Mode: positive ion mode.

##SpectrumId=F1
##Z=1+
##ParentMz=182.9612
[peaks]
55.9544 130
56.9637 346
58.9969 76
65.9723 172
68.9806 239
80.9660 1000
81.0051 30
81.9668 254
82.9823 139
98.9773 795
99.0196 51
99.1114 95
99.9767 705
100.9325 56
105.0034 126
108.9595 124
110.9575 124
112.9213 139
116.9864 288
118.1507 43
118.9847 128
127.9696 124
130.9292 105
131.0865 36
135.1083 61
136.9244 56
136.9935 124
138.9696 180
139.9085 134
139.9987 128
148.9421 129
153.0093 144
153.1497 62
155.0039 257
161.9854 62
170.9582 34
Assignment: Reads as inorganic or metal-containing ion. A better scan would help confirm this. Observed at 1.7 min.

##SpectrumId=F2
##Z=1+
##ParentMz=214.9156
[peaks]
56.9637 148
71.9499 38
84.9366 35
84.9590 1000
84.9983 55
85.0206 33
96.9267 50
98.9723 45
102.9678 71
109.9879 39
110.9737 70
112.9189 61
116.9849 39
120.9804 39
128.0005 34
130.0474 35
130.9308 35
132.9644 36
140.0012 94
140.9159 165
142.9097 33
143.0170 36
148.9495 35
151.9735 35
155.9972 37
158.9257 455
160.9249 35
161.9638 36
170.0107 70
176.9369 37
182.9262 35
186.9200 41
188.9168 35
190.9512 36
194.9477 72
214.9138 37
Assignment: Reads as inorganic or metal-containing ion. Observed at 1.7 min.

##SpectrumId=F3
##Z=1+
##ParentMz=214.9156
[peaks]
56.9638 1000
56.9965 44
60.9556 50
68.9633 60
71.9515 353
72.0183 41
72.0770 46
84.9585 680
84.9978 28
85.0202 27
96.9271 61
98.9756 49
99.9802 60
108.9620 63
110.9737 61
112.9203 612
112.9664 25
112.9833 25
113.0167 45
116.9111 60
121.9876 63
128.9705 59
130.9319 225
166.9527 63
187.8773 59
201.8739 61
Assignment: Reads as inorganic or metal-containing ion. Observed at 1.7 min.

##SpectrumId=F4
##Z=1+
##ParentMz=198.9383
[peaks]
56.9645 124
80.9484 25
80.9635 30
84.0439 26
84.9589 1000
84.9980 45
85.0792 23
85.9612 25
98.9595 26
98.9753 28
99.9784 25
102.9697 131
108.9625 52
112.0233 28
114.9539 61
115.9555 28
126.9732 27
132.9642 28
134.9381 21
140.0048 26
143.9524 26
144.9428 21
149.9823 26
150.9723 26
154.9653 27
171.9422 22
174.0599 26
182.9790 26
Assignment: Reads as inorganic or metal-containing ion. A better scan would help confirm this. Observed at 1.7 min.

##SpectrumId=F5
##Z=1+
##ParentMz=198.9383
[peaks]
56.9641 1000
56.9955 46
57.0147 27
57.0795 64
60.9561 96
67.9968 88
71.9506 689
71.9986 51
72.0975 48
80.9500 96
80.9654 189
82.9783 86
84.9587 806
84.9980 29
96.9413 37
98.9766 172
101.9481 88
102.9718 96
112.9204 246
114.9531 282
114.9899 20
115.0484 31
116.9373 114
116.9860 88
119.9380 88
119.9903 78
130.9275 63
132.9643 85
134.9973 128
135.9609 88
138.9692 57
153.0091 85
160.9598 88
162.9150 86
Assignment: Reads as inorganic or metal-containing ion. Observed at 1.7 min.

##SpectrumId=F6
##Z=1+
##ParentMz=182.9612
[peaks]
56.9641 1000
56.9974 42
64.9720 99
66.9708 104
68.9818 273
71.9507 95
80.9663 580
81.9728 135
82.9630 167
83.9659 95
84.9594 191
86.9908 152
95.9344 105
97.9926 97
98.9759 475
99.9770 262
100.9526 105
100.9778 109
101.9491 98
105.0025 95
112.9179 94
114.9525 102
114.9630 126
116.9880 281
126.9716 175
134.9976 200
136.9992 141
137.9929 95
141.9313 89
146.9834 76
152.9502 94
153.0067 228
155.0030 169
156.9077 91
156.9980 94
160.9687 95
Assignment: Reads as inorganic or metal-containing ion. A better scan would help confirm this. Observed at 1.7 min.

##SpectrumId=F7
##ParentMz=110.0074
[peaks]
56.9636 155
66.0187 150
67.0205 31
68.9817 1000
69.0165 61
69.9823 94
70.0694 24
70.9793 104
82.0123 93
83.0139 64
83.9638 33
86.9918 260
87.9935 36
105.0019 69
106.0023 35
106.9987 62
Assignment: Probably not a sample metabolite as such: magnesium adduct ion, MgC3H4NO2+. A better scan would help confirm this. Observed at 1.8 min.

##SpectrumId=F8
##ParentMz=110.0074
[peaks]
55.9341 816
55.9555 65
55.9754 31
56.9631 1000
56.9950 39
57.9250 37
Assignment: Reads as inorganic or metal-containing ion. Observed at 1.8 min.

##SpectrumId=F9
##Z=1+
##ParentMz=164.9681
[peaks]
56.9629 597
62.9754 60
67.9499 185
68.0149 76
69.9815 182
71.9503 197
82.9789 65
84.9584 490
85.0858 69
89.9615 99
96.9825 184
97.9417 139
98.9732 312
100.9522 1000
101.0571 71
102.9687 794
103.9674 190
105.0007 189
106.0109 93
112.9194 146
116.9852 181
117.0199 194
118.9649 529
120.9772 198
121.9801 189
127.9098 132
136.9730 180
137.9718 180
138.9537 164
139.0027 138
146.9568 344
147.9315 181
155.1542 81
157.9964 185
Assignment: Losses from the precursor: H2O to 146.9568, CO to 136.9730, CH2O2 + H2O to 100.9522. Observed at 1.8 min.

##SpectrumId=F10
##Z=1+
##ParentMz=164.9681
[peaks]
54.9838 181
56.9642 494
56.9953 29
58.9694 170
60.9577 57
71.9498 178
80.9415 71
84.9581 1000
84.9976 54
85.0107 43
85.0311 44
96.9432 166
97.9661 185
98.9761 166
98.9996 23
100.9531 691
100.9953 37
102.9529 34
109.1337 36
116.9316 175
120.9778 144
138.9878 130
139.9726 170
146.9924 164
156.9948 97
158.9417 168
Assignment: Losses from the precursor: CO2 to 120.9778, CH2O2 + H2O to 100.9531. Observed at 1.8 min.

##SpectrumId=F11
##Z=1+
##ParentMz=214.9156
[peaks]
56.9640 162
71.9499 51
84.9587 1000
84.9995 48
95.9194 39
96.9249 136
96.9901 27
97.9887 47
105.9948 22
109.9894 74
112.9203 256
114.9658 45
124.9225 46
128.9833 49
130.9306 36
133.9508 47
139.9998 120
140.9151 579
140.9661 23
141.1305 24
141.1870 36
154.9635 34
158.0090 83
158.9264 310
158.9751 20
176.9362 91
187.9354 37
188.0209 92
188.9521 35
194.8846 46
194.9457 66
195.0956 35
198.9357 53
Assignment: Reads as inorganic or metal-containing ion. Observed at 1.8 min.

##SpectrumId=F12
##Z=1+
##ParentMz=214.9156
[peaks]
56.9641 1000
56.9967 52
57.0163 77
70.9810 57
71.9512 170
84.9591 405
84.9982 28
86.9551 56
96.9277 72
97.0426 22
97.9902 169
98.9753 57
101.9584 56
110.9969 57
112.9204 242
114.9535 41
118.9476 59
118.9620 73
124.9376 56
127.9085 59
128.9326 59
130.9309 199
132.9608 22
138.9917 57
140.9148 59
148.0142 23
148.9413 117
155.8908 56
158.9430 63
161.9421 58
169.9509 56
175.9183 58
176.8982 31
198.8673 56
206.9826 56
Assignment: Reads as inorganic or metal-containing ion. Observed at 1.8 min.

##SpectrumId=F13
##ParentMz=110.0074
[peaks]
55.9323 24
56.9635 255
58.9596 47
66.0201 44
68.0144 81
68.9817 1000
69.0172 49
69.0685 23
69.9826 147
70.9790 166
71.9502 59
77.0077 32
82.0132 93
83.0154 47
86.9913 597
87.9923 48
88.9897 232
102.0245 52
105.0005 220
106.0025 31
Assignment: Probably not a sample metabolite as such: magnesium adduct ion, MgC3H4NO2+. A better scan would help confirm this. Observed at 1.8 min.

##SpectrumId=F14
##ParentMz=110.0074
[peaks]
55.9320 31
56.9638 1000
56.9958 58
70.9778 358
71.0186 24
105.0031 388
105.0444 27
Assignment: Reads as inorganic or metal-containing ion. Observed at 1.9 min.

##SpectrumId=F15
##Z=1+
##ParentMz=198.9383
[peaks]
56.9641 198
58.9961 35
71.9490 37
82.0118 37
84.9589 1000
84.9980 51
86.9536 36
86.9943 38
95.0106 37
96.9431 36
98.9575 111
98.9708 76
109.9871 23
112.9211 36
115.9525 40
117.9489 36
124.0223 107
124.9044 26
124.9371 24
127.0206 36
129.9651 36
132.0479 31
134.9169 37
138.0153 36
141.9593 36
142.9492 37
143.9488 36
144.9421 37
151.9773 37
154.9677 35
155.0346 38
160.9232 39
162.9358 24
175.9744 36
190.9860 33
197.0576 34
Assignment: Reads as inorganic or metal-containing ion. A better scan would help confirm this. Observed at 1.9 min.

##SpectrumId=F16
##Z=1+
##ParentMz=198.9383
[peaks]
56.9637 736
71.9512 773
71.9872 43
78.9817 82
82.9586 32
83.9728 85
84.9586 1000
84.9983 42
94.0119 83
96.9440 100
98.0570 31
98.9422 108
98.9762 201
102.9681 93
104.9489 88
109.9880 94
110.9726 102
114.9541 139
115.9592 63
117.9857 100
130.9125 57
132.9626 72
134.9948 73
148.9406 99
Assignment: Reads as inorganic or metal-containing ion. Observed at 1.9 min.

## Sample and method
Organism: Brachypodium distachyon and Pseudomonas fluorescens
MS platform: 6520 Quadrupole Time-of-Flight LC/MS
Strain: Bd21 and SBW25
Material: plant growth solution
Project: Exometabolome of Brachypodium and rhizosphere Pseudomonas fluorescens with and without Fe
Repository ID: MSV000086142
